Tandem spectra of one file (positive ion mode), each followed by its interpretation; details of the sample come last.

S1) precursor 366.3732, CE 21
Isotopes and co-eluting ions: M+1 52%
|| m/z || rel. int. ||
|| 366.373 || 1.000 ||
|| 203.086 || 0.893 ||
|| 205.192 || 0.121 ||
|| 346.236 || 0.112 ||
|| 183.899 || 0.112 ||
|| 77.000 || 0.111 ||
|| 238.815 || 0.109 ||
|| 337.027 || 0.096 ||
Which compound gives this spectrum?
Tentative composition C24H48NO+. A better scan would help confirm this. Some main peaks are unassigned, so the spectrum may be mixed. tR 1697 s.

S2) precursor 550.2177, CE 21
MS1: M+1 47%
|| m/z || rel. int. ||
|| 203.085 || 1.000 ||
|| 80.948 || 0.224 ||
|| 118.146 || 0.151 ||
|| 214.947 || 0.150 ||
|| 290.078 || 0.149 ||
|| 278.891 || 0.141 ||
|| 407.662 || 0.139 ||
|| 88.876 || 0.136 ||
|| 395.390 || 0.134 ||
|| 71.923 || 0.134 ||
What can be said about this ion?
Formula candidates: C20H42NO12P2+ (score 0.19, explains 40%). tR 1697 s.

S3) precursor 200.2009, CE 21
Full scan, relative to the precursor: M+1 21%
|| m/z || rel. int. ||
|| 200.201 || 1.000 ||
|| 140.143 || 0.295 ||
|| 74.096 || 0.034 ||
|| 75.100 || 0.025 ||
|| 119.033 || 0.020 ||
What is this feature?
C12H26NO+; most likely C12H25NO as [M+H]+. No structure assigned. (p = 0.81). tR 1698 s.
Peaks:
  74.096: C4H12N+
  140.143: C9H18N+ loss of C3H8O
  200.201: C12H26NO+ precursor

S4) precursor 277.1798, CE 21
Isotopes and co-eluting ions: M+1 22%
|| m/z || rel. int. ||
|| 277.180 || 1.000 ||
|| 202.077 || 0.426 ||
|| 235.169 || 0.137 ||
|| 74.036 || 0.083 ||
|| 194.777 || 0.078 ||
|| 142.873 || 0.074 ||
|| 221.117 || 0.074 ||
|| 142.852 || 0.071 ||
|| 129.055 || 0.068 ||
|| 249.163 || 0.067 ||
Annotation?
The ion is C17H25O3+. A better scan would help confirm this. tR 1698 s.

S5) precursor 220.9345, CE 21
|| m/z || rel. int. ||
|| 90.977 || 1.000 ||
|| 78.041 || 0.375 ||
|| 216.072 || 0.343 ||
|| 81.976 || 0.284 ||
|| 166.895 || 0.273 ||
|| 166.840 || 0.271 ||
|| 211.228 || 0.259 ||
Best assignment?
Reads as inorganic or metal-containing ion. (p = 0.65) The spectrum may be mixed. tR 1698 s.

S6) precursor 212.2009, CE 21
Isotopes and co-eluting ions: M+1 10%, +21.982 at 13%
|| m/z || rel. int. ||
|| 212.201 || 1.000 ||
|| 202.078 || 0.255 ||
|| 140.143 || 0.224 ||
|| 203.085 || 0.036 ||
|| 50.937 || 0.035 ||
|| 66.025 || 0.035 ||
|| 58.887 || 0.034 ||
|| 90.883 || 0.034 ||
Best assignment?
Tentative composition C13H26NO+. tR 1699 s.

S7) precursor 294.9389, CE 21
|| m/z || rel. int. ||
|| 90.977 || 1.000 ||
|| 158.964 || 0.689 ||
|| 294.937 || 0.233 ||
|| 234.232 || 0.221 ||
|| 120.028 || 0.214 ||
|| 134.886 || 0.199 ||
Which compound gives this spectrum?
Reads as inorganic or metal-containing ion. (p = 0.65). tR 1699 s.

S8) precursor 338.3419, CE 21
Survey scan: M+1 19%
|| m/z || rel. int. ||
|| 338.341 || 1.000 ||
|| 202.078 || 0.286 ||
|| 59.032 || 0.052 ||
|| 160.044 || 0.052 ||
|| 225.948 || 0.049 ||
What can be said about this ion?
Tentative composition C22H44NO+. A better scan would help confirm this. tR 1699 s.

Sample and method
Source: Homo sapiens; human cytomegalovirus
Mass spectrometer: Thermo Orbitrap Exploris 240
Material: cultured primary fibroblast cells
Method: positive mode, reversed phase C18
Dose: 100 ug/mL
Treatment: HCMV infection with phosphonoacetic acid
Time: 72 hours post infection
Strain: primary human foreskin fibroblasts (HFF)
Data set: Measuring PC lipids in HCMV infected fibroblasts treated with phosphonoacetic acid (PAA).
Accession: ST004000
